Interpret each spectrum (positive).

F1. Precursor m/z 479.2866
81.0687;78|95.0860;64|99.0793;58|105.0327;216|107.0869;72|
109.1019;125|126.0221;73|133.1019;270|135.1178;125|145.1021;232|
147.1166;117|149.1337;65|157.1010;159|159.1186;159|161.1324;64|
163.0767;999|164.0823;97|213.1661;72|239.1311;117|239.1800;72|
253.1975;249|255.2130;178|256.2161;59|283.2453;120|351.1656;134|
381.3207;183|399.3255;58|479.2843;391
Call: Small ions: 149.1337 C11H17+, 135.1178 C10H15+, 109.1019 C8H13+, 107.0869 C8H11+, 95.0860 C7H11+. No formula scored well. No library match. Eluted at 4.5 min.

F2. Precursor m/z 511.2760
109.1007;195 C8H13+|119.0855;130 C9H11+|121.1014;230 C9H13+|131.0859;282 C10H11+|133.1020;518 C10H13+|
135.1190;126|143.0857;136 C11H11+|145.1022;410 C11H13+|147.1181;308 C11H15+|155.0868;178 C12H11+|
157.1024;767 C12H13+|159.1183;497|171.1185;130|183.1183;180|185.1328;158 C14H17+|
197.1341;196|199.1505;219 C12H23S+|211.1502;377|213.1663;171 C13H25S+|239.1821;322|
253.1977;917|254.2021;178|255.2128;353|351.1663;582 C19H27O4S+|352.1707;148|
395.2976;999 C24H43O2S+|396.3003;319|413.3073;170 C27H41O3+ (loss of H2O4S)
Call: Ion C27H43O7S+, likely [M+H]+ of C27H42O7S; structure open. Class: Steroids and steroid derivatives. Estimated probability 0.75. Eluted at 4.5 min.

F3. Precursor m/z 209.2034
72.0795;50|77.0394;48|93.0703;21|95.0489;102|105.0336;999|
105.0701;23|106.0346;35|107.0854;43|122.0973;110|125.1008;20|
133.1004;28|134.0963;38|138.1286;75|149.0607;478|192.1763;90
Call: Composition C13H25N2+; not identified further. A better scan would help confirm this. Some main peaks are unassigned, so the spectrum may be mixed. Eluted at 4.5 min.

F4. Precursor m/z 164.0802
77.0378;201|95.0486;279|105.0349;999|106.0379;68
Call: Composition C10H11O2+; not identified further. What was isolated is the M+1 isotope of that ion. Estimated probability 0.95. Eluted at 4.5 min.

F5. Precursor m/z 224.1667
91.0537;63 C7H7+|93.0700;62 C7H9+|94.0630;58|105.0684;30|107.0862;87 C8H11+|
108.0816;30|115.0574;36|117.0700;79 C9H9+|118.0655;54 C8H8N+|119.0731;119|
120.0809;56 C8H10N+|121.0883;27|122.0965;40 C8H12N+|131.0744;26|132.0819;59|
133.0888;22|134.0969;999 C9H12N+ (loss of C4H10O2)|135.1001;111|136.1108;25|143.1073;25|
144.0817;25|145.0913;74|146.0966;84 C10H12N+ (loss of C3H10O2)|148.1127;23|158.0968;26|
173.1235;23|188.1440;65 C13H18N+ (loss of 2 H2O)|206.1568;45
Call: Ion C13H22NO2+, likely [M+H]+ of C13H21NO2; structure open. A better scan would help confirm this. Estimated probability 0.85. Eluted at 4.6 min.

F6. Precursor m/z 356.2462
67.0535;70 C5H7+|79.0530;145 C6H7+|81.0684;73 C6H9+|85.0269;200 C4H5O2+|93.0699;266 C7H9+|
95.0856;64 C7H11+|105.0332;105 C7H5O+|105.0684;63 C8H9+|107.0853;252 C8H11+|109.1007;154 C8H13+|
111.0814;65 C7H11O+|133.1017;66 C10H13+|135.1170;917 C10H15+|136.1204;66|144.1031;201 C7H14NO2+|
145.0511;57 C6H9O4+|145.1022;71 C11H13+|149.1326;62 C11H17+|151.1120;72 C10H15O+|153.1285;629 C10H17O+|
154.1316;77|159.1174;57 C12H15+|163.0764;88 C10H11O2+|192.1756;105 C13H22N+|200.1292;84 C10H18NO3+|
232.1202;735 C10H18NO5+|233.1223;59|356.2463;999 precursor
Call: Ion C19H34NO5+, likely [M+H]+ of C19H33NO5; structure open. Class: Fatty Acyls. Estimated probability 0.82. Eluted at 4.6 min.

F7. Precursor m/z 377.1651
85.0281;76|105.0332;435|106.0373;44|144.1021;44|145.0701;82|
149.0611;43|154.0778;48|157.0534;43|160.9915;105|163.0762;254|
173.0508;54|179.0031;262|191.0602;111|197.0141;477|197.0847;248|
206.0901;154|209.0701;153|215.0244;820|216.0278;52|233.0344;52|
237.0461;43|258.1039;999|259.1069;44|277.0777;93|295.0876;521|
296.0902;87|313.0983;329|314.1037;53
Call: Formula candidates: C18H25N4O3S+ (score 0.16, explains 98%). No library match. Eluted at 4.7 min.

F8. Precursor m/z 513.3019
85.0274;259 C4H5O2+|95.0847;57 C7H11+|105.0701;56 C8H9+|107.0856;58 C8H11+|119.0860;74 C9H11+|
121.1005;63 C9H13+|130.0863;225 C6H12NO2+|133.1017;100 C10H13+|144.1025;220 C7H14NO2+|145.1031;72|
147.1180;82 C11H15+|157.1025;71 C12H13+|159.1175;70 C12H15+|183.0670;58|189.1658;120|
203.1816;66|243.1495;57|253.1977;119|255.2122;84|274.1129;57|
281.2297;57 C18H33S+|299.2397;74|333.2084;214|334.2141;55|351.1659;86 C19H27O4S+|
378.2675;50|395.2982;100|513.3018;999 precursor
Call: Best ion formula, uncertain: C26H45N2O6S+. Estimated probability 0.56. Eluted at 4.7 min.
Ranked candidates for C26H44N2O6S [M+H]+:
- CCCCCCCC=CC=CC=CC(CC(=O)OC(CC(=O)[O-])C[N+](C)(C)C)SCC(N)C(=O)O (in silico) (15%)
- none of these (85%)

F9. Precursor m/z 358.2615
67.0529;33|69.0688;21|79.0531;21|81.0690;424 C6H9+|82.0729;24|
83.0843;32|85.0273;147 C4H5O2+|85.0653;22|95.0848;906 C7H11+|96.0885;53|
105.0328;179 C7H5O+|109.1010;27|111.0439;84 C6H7O2+|137.1331;999 C10H17+|138.1365;106|
144.1025;193 C7H14NO2+|145.0517;52|155.1443;528 C10H19O+|156.1467;58|162.1121;21|
163.0761;177 C10H11O2+|195.1400;32|299.1880;93 C16H27O5+ (loss of C3H9N)|356.2474;53|358.2615;837 precursor
Call: Ion C19H36NO5+, likely [M+H]+ of C19H35NO5; structure open. Estimated probability 0.78. Eluted at 4.7 min.

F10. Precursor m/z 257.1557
77.0369;52 C6H5+|79.0538;95 C6H7+|81.0699;50 C6H9+|84.0787;44|85.0273;460 C4H5O2+|
91.0535;123 C7H7+|93.0690;93 C7H9+|95.0497;61 C6H7O+|95.0847;55 C7H11+|105.0331;999 C7H5O+|
105.0687;235 C8H9+|106.0367;88|107.0483;93 C7H7O+|107.0849;75 C8H11+|109.0630;38|
117.0702;36|119.0854;109 C9H11+|133.0652;55 C9H9O+|133.1011;64 C10H13+|144.1026;277|
147.0802;46 C10H11O+|162.1135;564|163.0762;434 C10H11O2+ (loss of C7H10)|163.1164;47|164.0807;54|
165.0913;52 C10H13O2+ (loss of C7H8)|197.0132;75|215.0241;92
Call: Composition C17H21O2+; not identified further. A better scan would help confirm this. Estimated probability 0.93. Eluted at 4.7 min.

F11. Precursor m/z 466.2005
133.1008;76 C10H13+|145.1002;102 C11H13+|159.1195;101|173.1333;81 C13H17+|209.1327;85 C16H17+|
225.0994;73|226.1111;72|227.1411;116|229.1595;81 C16H21O+|251.1830;98|
261.1101;191|271.1078;102 C15H15N2O3+|285.1262;240|297.1261;110|299.1371;76 C17H19N2O3+|
317.2289;74|331.1317;124|335.2392;194|343.1313;197|346.1600;84|
388.1707;111 C21H26NO6+ (loss of C4H2N2)|393.1710;98 C24H25O5+ (loss of CH3N3O)|406.1782;765 C23H24N3O4+ (loss of C2H4O2)|407.1823;249|410.2762;90|
413.3110;75|428.2831;108|466.1991;999 precursor
Call: Best ion formula, uncertain: C25H28N3O6+. A better scan would help confirm this. Estimated probability 0.73. Eluted at 4.7 min.
Ranked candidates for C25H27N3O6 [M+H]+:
- C=CC1=C(C)C(=Cc2[nH]c(C=C3NC(=O)C(C)=C3CCC(=O)O)c(CCC(=O)O)c2C)NC1=O (22%)
- Uroerythrin, C=CC1=C(C)C(=O)N=C1C=c1[nH]c(=Cc2[nH]c(O)c(C)c2CCC(=O)O)c(CCC(=O)O)c1C (21%)
- none of these (57%)

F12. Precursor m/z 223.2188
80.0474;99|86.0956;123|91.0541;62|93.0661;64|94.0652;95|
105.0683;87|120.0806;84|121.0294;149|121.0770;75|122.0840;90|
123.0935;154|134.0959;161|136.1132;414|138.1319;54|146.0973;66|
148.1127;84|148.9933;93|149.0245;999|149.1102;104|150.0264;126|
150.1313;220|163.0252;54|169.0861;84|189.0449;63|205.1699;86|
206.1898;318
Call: Composition C14H27N2+; not identified further. A better scan would help confirm this. Some main peaks are unassigned, so the spectrum may be mixed. Eluted at 4.8 min.

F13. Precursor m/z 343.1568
91.0543;36|105.0332;959 C7H5O+|105.0686;35|106.0365;58|121.1002;23|
125.0952;53 C8H13O+|127.0708;22|131.0821;23|145.1020;23|147.1164;26|
149.0614;23|153.0916;53 C9H13O2+|159.1165;29|163.0760;999 C10H11O2+|164.0796;109|
203.1414;26
Call: Tentatively Di(propylene glycol) dibenzoate, CC(COCC(C)OC(=O)c1ccccc1)OC(=O)c1ccccc1 (C20H22O5, [M+H]+). Class: Benzene and substituted derivatives. Estimated probability 0.59. Eluted at 4.8 min.
Ranked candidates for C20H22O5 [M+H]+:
- Di(propylene glycol) dibenzoate, CC(COCC(C)OC(=O)c1ccccc1)OC(=O)c1ccccc1 (59%)
- 2-(2-benzoyloxypropoxy)propyl benzoate, CC(COC(=O)c1ccccc1)OCC(C)OC(=O)c1ccccc1 (11%)
- 3-(3-benzoyloxypropoxy)propyl benzoate, O=C(OCCCOCCCOC(=O)c1ccccc1)c1ccccc1 (10%)
- 2-(1-benzoyloxypropan-2-yloxy)propyl benzoate, CC(COC(=O)c1ccccc1)OC(C)COC(=O)c1ccccc1 (9%)
- none of these (11%)

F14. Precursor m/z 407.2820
100.0766;178|107.0848;242 C8H11+|119.0866;171 C9H11+|133.1029;175 C10H13+|143.0876;159|
145.1012;250 C11H13+|147.1183;266 C11H15+|157.1006;260 C12H13+|159.1161;338 C12H15+|161.1333;156 C12H17+|
173.1314;151 C13H17+|183.1173;176 C14H15+|185.1329;227 C14H17+|187.1471;200 C14H19+|199.1475;292 C15H19+|
209.1349;413|211.1495;249 C16H19+|213.1664;355|227.1460;528|227.1809;203 C17H23+|
228.1498;168|295.2074;155 C21H27O+|319.2448;588|337.2558;999|338.2611;253|
353.2519;194|354.2809;868|355.2835;308
Call: Best ion formula, uncertain: C24H39O5+. Estimated probability 0.76. Eluted at 4.8 min.
Ranked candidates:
- CC(CCC(=O)OO)C1CCC2C3C(O)CC4CC(O)CCC4(C)C3CC(O)C12C as [M+H-H2O]+ (30%)
- 3-Dehydrocholic acid, CC(CCC(=O)O)C1CCC2C3C(O)CC4CC(=O)CCC4(C)C3CC(O)C12C as [M+H]+ (13%)
- 1beta-Hydroxycholic acid, CC(CCC(=O)O)C1CCC2C3C(O)CC4CC(O)CC(O)C4(C)C3CC(O)C12C as [M+H-H2O]+ (4%)
- none of these (53%)

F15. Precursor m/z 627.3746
141.0196;161 C6H5O4+|145.1014;54 C11H13+|171.1191;58|253.1952;53 C19H25+|269.1918;76 C19H25O+|
271.2071;60 C19H27O+|297.2176;102 C21H29O+|314.2701;72|337.1064;65 C20H17O5+|371.2227;75|
379.3004;346|380.3012;101|381.3163;232 C27H41O+|382.3204;91|395.2919;49|
397.3112;999 C27H41O2+|398.3136;257|399.3243;120 C27H43O2+|413.3169;48 C31H41+|415.3195;165 C27H43O3+|
416.3236;95|542.0181;86|573.3405;90 C33H49O8+ (loss of 3 H2O)|575.3563;56|591.3515;68 C33H51O9+ (loss of 2 H2O)|
623.0267;53|624.0344;848|625.0410;132
Call: Best ion formula, uncertain: C33H55O11+. Estimated probability 0.65. Eluted at 4.9 min.

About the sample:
Organism or sample type: Homo sapiens
Acquired on: maXis
Preparation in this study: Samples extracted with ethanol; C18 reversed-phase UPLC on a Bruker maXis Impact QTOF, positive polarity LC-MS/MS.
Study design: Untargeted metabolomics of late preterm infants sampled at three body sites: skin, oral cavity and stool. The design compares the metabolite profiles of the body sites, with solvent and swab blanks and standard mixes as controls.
Material: feces
Method: C18 RP-UPLC maXis Impact positive mode
Clinical group: healthy late preterm infant
Tags: SEED, untargeted metabolomics, skin, fecal, oral
